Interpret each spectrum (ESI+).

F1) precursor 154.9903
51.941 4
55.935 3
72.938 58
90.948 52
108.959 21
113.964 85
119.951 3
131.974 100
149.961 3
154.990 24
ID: Reads as inorganic or metal-containing ion. Retention time: 224 s.

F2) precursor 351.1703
136.112 3
144.081 100 C10H10N+
210.112 20 C11H16NO3+ (loss of C10H7N)
222.112 4
258.128 4
318.149 6
335.175 4
336.159 4
ID: Ion C21H23N2O3+, likely [M+H]+ of C21H22N2O3; structure open. Retention time: 222 s.
Candidates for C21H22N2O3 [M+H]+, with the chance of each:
  19-epi-Cathenamine, COC(=O)C1=COC(C)C2=CN3CCc4c([nH]c5ccccc45)C3CC12 0.15
  C=CC1=CN2CCc3c([nH]c4ccccc34)C2CC1C(=CO)C(=O)OC 0.09
  vallesiachotamine, CC=C(C=O)C1CC2c3[nH]c4ccccc4c3CCN2C=C1C(=O)OC 0.03
  something else 0.73

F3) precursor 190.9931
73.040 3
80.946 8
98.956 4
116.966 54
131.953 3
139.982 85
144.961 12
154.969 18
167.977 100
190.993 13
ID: Reads as inorganic or metal-containing ion. Retention time: 214 s.

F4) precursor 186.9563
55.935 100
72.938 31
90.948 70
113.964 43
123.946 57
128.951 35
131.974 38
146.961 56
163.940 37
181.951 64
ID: Reads as inorganic or metal-containing ion. Retention time: 223 s.

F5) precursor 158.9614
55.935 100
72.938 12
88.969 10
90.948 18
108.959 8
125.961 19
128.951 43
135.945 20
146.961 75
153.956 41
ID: Reads as inorganic or metal-containing ion. Retention time: 216 s.

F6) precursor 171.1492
55.055 9 C4H7+ (loss of C5H12N2O)
72.045 83 C3H6NO+ (loss of C6H13N)
83.086 26 C6H11+ (loss of C3H8N2O)
89.071 100 C3H9N2O+ (loss of C6H10)
100.112 8 C6H14N+ (loss of C3H5NO)
107.951 9
125.961 21
130.967 13
148.977 57
171.149 88 precursor
ID: [M+H]+ of C9H18N2O; a weak lead is 3-Cyclohexyl-1,1-dimethylurea, CN(C)C(=O)NC1CCCCC1 or something close to it. Retention time: 221 s.
Candidates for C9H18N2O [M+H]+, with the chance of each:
  3-Cyclohexyl-1,1-dimethylurea, CN(C)C(=O)NC1CCCCC1 0.48
  something else 0.52

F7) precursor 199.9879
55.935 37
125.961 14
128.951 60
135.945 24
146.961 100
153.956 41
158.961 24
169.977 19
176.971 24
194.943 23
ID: Reads as inorganic or metal-containing ion. Retention time: 220 s.

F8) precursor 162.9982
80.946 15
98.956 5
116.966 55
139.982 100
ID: Reads as inorganic or metal-containing ion. Retention time: 216 s.

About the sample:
Mass spectrometer: Q Exactive HF
Preparation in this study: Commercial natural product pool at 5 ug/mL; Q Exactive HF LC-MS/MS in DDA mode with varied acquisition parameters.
Method: DDA, AGC target 5E5
Dose: 5 ug/mL
Material: commercial natural products pool
Project: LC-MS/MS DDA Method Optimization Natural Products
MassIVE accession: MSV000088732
